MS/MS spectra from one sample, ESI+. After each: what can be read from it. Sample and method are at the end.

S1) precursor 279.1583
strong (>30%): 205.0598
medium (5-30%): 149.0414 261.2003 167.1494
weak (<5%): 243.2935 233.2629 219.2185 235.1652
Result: Composition C16H23O4+; not identified further. This scan alone may not settle the call. Much of the strong signal is not assigned to this ion. Observed at 1346 s.

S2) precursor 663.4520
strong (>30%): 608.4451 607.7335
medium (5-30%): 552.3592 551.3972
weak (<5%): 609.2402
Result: Composition C42H64O4P+; not identified further. This scan alone may not settle the call. Much of the strong signal is not assigned to this ion. Observed at 1310 s.

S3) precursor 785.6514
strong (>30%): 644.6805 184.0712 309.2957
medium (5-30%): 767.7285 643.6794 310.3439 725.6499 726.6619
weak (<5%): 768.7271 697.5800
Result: Composition C45H90N2O6P+; not identified further. Observed at 1373 s.

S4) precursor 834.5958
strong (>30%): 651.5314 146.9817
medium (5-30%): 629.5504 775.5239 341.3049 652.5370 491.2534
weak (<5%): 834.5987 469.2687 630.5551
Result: Best ion formula, uncertain: C46H86NNaO8P+. Likely class: Glycerophospholipids. Observed at 1322 s.
Peaks: 146.9817 C2H5NaO4P+ | 341.3049 C21H41O3+ | 491.2534 C25H41NaO6P+ | 629.5504 C41H73O4+ | 775.5239 C43H77NaO8P+ | 834.5987 C46H86NNaO8P+ (precursor)

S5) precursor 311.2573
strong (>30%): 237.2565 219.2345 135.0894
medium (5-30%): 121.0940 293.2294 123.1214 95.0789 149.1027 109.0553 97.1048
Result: Best ion formula, uncertain: C19H35O3+. Much of the strong signal is not assigned to this ion. Observed at 1340 s.

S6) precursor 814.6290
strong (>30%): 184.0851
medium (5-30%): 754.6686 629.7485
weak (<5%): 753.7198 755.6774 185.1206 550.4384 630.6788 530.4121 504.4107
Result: Composition C46H89NO8P+; not identified further. Likely class: Glycerophospholipids. This scan alone may not settle the call. Observed at 1335 s.

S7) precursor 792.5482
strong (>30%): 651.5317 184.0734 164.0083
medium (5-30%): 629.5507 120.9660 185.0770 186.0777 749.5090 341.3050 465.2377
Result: Best ion formula, uncertain: C43H80NNaO8P+. Likely class: Glycerophospholipids. Observed at 1338 s.
Peaks: 164.0083 C2H8NNaO4P+ | 341.3050 C21H41O3+ | 465.2377 C23H39NaO6P+ | 629.5507 C41H73O4+ | 749.5090 C41H75NaO8P+

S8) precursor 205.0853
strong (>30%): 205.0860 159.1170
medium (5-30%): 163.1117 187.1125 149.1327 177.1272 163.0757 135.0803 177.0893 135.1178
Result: Best ion formula, uncertain: C12H13O3+. This scan alone may not settle the call. Observed at 1369 s.

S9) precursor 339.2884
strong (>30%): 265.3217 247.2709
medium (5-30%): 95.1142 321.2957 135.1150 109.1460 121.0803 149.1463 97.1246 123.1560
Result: Best ion formula, uncertain: C21H39O3+. This scan alone may not settle the call. Much of the strong signal is not assigned to this ion. Observed at 1352 s.

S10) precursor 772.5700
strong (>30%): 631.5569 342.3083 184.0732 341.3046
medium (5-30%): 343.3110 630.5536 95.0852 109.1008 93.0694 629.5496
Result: Low-mass fragments fit 109.1008 C8H13+, 95.0852 C7H11+, 93.0694 C7H9+. Observed at 1337 s.

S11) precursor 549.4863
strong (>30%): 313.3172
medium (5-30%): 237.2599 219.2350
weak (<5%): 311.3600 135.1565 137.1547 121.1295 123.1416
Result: Composition C35H65O4+; not identified further. This scan alone may not settle the call. Much of the strong signal is not assigned to this ion. Observed at 1347 s.

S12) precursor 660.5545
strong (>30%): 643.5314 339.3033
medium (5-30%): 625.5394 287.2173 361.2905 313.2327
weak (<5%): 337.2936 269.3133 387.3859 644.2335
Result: Best ion formula, uncertain: C41H74NO5+. Observed at 1347 s.
Peaks: 339.3033 C25H39+ | 643.5314 C41H71O5+

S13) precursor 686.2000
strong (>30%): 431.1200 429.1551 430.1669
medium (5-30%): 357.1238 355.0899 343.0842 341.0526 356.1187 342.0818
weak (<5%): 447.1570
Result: Reads as siloxane background ion. This scan alone may not settle the call. Observed at 1313 s.

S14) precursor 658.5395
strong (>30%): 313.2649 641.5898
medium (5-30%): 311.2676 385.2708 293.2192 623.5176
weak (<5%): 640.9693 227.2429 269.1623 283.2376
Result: Composition C41H72NO5+; not identified further. This scan alone may not settle the call. Much of the strong signal is not assigned to this ion. Observed at 1319 s.

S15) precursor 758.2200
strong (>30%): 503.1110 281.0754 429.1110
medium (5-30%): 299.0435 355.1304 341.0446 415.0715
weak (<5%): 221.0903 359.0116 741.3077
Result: Reads as siloxane background ion. This scan alone may not settle the call. Observed at 1375 s.

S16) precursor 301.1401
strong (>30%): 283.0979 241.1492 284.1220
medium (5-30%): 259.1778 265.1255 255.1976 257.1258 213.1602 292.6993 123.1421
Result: Best ion formula, uncertain: C16H22NaO4+. Observed at 1320 s.

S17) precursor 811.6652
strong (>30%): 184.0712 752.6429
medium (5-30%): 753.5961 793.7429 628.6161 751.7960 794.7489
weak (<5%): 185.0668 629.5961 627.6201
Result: Best ion formula, uncertain: C47H92N2O6P+. Observed at 1342 s.

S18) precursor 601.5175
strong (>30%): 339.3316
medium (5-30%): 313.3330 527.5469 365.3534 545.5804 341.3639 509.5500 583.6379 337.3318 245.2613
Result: Best ion formula, uncertain: C39H69O4+. Much of the strong signal is not assigned to this ion. Observed at 1369 s.

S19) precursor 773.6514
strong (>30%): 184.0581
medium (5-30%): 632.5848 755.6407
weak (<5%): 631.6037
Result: Best ion formula, uncertain: C44H90N2O6P+. Much of the strong signal is not assigned to this ion. Observed at 1371 s.

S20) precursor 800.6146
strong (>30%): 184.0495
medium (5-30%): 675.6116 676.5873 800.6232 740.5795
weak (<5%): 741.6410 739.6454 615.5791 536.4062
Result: Ion C45H87NO8P+, likely [M+H]+ of C45H86NO8P; structure open. Likely class: Glycerophospholipids. This scan alone may not settle the call. Observed at 1293 s.
Peaks: 676.5873 C42H78NO5+ | 800.6232 C45H87NO8P+ (precursor)

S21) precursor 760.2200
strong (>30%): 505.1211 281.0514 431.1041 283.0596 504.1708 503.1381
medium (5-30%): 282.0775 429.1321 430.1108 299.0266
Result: Reads as siloxane background ion. This scan alone may not settle the call. Observed at 1375 s.

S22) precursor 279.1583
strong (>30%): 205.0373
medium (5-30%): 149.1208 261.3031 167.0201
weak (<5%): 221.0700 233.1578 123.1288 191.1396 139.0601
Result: Composition C16H23O4+; not identified further. This scan alone may not settle the call. Much of the strong signal is not assigned to this ion. Observed at 1303 s.

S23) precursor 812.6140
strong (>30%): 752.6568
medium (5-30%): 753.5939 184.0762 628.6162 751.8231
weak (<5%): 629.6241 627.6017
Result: Best ion formula, uncertain: C46H87NO8P+. Much of the strong signal is not assigned to this ion. Observed at 1332 s.

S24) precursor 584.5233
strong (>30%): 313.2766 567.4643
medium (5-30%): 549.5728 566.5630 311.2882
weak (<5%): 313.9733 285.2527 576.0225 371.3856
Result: Best ion formula, uncertain: C35H70NO5+. Likely class: Glycerolipids. Observed at 1349 s.
Peaks: 313.2766 C22H35N+•

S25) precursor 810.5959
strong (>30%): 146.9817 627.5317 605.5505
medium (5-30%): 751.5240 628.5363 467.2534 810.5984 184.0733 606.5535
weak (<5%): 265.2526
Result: Composition C44H86NNaO8P+; not identified further. This scan alone may not settle the call. Observed at 1335 s.
Peaks: 146.9817 C2H5NaO4P+ | 467.2534 C23H41NaO6P+ | 605.5505 C39H73O4+ | 751.5240 C41H77NaO8P+ | 810.5984 C44H86NNaO8P+ (precursor)

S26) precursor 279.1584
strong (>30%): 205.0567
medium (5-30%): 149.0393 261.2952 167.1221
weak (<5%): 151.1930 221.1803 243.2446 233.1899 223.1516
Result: Composition C16H23O4+; not identified further. This scan alone may not settle the call. Much of the strong signal is not assigned to this ion. Observed at 1323 s.

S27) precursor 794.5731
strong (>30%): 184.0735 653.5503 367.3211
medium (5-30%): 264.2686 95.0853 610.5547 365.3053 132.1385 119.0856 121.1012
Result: Low-mass fragments fit 132.1385 C7H18NO+, 121.1012 C9H13+, 119.0856 C9H11+, 95.0853 C7H11+. Observed at 1287 s.

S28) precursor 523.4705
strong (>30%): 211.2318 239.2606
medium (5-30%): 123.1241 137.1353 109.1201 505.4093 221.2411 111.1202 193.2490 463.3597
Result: Composition C33H63O4+; not identified further. This scan alone may not settle the call. Observed at 1331 s.

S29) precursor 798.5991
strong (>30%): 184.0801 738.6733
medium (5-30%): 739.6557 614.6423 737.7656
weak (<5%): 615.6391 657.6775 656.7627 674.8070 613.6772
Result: Composition C45H85NO8P+; not identified further. This scan alone may not settle the call. Observed at 1287 s.

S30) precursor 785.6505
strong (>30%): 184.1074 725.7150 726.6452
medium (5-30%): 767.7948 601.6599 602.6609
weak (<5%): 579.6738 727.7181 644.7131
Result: Best ion formula, uncertain: C45H90N2O6P+. Much of the strong signal is not assigned to this ion. Observed at 1329 s.

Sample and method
Sample origin: Homo sapiens
Mass spectrometer: LTQ Orbitrap Velos
Study design: Human hepatocarcinoma cells (Huh7) were infected with Ebola virus or mock-treated and sampled over a 0-72 h time course for lipidomics. The design compares infected cells with time-matched mock controls.
Extract: chloroform/methanol lipid phase (MPLEx)
Time: 8 h
Material: hepatocarcinoma cell line cells
Treatment: mock infection (no virus)
Method: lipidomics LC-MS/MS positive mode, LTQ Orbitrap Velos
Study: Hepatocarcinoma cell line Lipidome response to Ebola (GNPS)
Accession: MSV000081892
